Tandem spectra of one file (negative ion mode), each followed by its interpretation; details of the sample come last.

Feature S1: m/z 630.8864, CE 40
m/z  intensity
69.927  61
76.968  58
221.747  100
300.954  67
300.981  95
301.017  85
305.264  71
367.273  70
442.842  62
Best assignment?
Likely inorganic or metal-containing ion. Retention 11.2 min.

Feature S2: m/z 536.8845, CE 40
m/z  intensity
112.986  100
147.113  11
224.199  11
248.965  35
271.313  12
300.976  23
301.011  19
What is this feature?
Likely inorganic or metal-containing ion. Retention 11.2 min.

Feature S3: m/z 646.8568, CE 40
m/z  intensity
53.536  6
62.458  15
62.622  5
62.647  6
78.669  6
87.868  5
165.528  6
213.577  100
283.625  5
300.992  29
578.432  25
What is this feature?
Likely inorganic or metal-containing ion. This scan alone may not settle the call. Retention 11.2 min.

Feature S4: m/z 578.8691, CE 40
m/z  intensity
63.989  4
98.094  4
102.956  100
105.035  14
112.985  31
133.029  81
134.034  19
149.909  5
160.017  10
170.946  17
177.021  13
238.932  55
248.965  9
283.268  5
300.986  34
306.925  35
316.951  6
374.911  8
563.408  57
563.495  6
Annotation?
Likely inorganic or metal-containing ion. This scan alone may not settle the call. The spectrum may be mixed. Retention 11.2 min.

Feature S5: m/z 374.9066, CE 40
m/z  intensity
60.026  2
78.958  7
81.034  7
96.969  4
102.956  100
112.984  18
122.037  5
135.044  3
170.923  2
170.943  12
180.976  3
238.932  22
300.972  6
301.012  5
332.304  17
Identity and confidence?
Probably not a sample metabolite as such: salt cluster ion, C5H5O10ClNa5-. This scan alone may not settle the call. The spectrum may be mixed. Retention 11.2 min.

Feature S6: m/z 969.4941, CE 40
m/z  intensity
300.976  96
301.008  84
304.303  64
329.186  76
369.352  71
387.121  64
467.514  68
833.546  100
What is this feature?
Tentative composition C47H77F3O15P-. Another ion of the same compound would help confirm this. Retention 11.2 min.
Peak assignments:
329.186 C17H30O4P-

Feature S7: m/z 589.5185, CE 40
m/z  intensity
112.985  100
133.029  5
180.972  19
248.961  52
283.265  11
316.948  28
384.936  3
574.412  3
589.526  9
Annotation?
Likely inorganic or metal-containing ion. The spectrum may be mixed. Retention 11.2 min.

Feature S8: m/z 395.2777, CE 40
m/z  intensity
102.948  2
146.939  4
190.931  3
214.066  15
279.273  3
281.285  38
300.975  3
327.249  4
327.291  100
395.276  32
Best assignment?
Tentative composition C21H40NaO5-. Another ion of the same compound would help confirm this. Retention 11.1 min.

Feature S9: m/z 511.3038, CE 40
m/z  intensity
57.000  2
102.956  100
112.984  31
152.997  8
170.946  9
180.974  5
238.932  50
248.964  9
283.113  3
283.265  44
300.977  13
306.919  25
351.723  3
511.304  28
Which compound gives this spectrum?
Tentative composition C24H48O9P-. Much of the strong signal is not assigned to this ion. The spectrum may be mixed. Retention 11.1 min.

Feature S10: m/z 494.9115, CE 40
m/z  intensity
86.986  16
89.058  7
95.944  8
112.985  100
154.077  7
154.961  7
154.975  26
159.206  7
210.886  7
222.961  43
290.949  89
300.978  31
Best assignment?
Likely inorganic or metal-containing ion. Retention 11.1 min.

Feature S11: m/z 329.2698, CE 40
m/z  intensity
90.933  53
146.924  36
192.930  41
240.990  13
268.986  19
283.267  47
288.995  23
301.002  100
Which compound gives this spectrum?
Tentative composition C19H37O4-. Much of the strong signal is not assigned to this ion. Retention 11.3 min.

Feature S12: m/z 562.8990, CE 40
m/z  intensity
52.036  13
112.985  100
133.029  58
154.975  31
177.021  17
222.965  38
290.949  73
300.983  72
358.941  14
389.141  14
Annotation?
Likely inorganic or metal-containing ion. Retention 11.2 min.

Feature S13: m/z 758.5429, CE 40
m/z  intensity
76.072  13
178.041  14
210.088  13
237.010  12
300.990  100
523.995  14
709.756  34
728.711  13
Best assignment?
The ion is C41H76NO11-. Another ion of the same compound would help confirm this. Much of the strong signal is not assigned to this ion. The spectrum may be mixed. Retention 11.1 min.

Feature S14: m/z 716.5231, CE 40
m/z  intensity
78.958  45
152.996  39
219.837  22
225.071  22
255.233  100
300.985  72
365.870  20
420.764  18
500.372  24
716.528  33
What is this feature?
Tentative composition C39H75NO8P-. Retention 11.2 min.

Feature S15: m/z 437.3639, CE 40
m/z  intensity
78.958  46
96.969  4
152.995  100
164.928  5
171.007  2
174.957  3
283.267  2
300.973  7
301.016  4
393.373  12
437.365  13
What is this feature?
Tentative composition C27H49O4-. This scan alone may not settle the call. Much of the strong signal is not assigned to this ion. The spectrum may be mixed. Retention 11.3 min.

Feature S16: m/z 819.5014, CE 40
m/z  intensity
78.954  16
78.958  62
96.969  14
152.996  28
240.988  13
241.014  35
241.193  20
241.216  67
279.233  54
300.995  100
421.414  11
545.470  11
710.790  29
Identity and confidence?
Likely formula C42H77O13P ([M-H]-, ion C42H76O13P-). Likely class: Glycerophospholipids. This scan alone may not settle the call. Retention 11.1 min.
Peak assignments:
545.470 C39H61O-
300.995 C7H10O11P-
241.216 C15H29O2-
240.988 C9H6O6P-
96.969 H2O4P-
78.958 O3P-

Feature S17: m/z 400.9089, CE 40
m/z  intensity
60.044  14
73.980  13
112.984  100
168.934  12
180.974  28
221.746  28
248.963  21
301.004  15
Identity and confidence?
Probably not a sample metabolite as such: salt cluster ion, C6O6F9NaK-. Retention 11.2 min.

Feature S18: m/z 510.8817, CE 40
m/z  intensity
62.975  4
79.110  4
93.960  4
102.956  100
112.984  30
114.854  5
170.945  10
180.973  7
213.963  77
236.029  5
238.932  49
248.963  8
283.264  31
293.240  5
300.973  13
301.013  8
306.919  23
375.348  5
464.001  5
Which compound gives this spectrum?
Likely inorganic or metal-containing ion. Retention 11.2 min.

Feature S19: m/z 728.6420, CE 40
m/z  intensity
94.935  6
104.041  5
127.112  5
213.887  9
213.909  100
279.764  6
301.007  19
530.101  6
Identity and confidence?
Tentative composition C43H86NO7-. This scan alone may not settle the call. Much of the strong signal is not assigned to this ion. Retention 11.3 min.

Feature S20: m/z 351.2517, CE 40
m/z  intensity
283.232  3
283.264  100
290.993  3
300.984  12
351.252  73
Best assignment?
Tentative composition C19H36NaO4-. Another ion of the same compound would help confirm this. Retention 11.2 min.

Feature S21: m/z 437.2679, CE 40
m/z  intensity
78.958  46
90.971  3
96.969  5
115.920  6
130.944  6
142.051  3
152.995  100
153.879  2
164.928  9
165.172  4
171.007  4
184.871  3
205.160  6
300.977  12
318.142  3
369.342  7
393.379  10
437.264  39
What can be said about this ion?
Probably LPA 18:0, C21H43O7P, as [M-H]-. This scan alone may not settle the call. Retention 11.2 min.
Peak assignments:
437.264 C21H42O7P- precursor
152.995 C3H6O5P-
96.969 H2O4P-
78.958 O3P-

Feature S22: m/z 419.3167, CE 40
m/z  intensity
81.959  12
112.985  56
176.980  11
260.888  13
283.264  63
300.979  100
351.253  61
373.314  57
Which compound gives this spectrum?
Tentative composition C26H43O4-. Retention 11.2 min.

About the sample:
Organism: Triticum aestivum
Acquired on: Thermo Q Exactive HF-X Orbitrap
Material: grain
Method: negative polarity, C18
Extract: 80% methanol
Strain: Zhoumai 22
Sample metadata: chromatography: Reversed phase; Thermo Hypersil GOLD C18 (100 x 2.1mm, 1.9um); cultivar: ZM22
Study: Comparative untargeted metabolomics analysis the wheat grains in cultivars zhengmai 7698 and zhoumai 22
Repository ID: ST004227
